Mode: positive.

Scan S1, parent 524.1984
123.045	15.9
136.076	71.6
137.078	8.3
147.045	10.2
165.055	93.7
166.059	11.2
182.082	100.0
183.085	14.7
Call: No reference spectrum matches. No formula scored well. Small ions: 136.076 C8H10NO+, 123.045 C7H7O2+. Commonly read as 136.076 (tyrosine immonium), though other structures fit. Elutes at 23 s.

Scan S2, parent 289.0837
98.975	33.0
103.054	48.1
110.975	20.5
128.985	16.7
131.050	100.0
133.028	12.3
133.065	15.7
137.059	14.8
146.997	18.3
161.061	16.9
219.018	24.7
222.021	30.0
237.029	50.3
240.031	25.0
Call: Best ion formula, uncertain: C14H18KO4+. Elutes at 197 s.

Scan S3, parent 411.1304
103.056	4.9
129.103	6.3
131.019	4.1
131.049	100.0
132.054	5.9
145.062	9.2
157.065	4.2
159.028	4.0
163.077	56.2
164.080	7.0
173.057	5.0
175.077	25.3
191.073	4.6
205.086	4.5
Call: Best ion formula, uncertain: C19H23O10+. A better scan would help confirm this. Elutes at 204 s.
Peaks:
131.049: C9H7O+
157.065: C11H9O+
159.028: C6H7O5+
205.086: C12H13O3+

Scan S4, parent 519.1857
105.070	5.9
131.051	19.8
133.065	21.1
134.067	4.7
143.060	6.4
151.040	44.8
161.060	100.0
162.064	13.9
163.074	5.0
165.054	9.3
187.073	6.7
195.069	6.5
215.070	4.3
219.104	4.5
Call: Best ion formula, uncertain: C22H32KN4O8+. This ion alone may not settle the call. Elutes at 221 s.
Peaks:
105.070: C8H9+
133.065: C9H9O+
143.060: C9H7N2+
151.040: C8H7O3+
161.060: C10H9O2+
187.073: C7H16KO3+

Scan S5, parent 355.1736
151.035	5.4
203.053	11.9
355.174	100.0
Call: C16H28NaO7+; most likely C16H28O7 as [M+Na]+. No structure assigned. A better scan would help confirm this. Elutes at 222 s.
Peaks:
203.053: C6H12NaO6+
355.174: C16H28NaO7+ precursor

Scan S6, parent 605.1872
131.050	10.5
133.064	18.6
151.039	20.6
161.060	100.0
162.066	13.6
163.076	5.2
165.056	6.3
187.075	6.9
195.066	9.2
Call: Best ion formula, uncertain: C29H33O14+. Elutes at 237 s.
Peaks:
131.050: C9H7O+
133.064: C9H9O+
151.039: C8H7O3+
161.060: C10H9O2+
163.076: C10H11O2+
187.075: C12H11O2+
195.066: C10H11O4+

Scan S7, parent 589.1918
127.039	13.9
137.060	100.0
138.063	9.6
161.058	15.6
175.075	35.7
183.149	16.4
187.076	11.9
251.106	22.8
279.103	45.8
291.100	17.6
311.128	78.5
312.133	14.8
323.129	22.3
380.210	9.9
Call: Best ion formula, uncertain: C29H33O13+. Elutes at 242 s.
Peaks:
127.039: C6H7O3+
137.060: C8H9O2+
175.075: C11H11O2+
187.076: C12H11O2+
251.106: C17H15O2+
279.103: C18H15O3+
291.100: C19H15O3+
311.128: C19H19O4+
323.129: C20H19O4+

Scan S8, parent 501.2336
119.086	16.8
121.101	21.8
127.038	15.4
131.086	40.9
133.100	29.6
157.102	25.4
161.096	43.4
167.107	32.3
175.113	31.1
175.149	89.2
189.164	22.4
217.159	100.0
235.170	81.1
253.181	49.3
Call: Best ion formula, uncertain: C24H37O11+. Class: Prenol lipids. Elutes at 249 s.
Peaks:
119.086: C9H11+
121.101: C9H13+
131.086: C10H11+
133.100: C10H13+
161.096: C11H13O+
167.107: C10H15O2+
189.164: C14H21+
217.159: C15H21O+
235.170: C15H23O2+
253.181: C15H25O3+

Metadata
Source given for the study: food metagenome
Instrument: maXis
Study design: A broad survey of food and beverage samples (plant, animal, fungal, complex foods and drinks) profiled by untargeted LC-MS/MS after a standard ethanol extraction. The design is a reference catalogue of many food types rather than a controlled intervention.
Sample: setting: solid material, frozen; material: Carrots_raw; extract: ethanol-water (19:1); method: C18 reverse phase UHPLC, ESI positive, Bruker maXis impact HD; food category: food_source_plant
Dataset: GFOP - Food - Beverage - Data set 1
Tags: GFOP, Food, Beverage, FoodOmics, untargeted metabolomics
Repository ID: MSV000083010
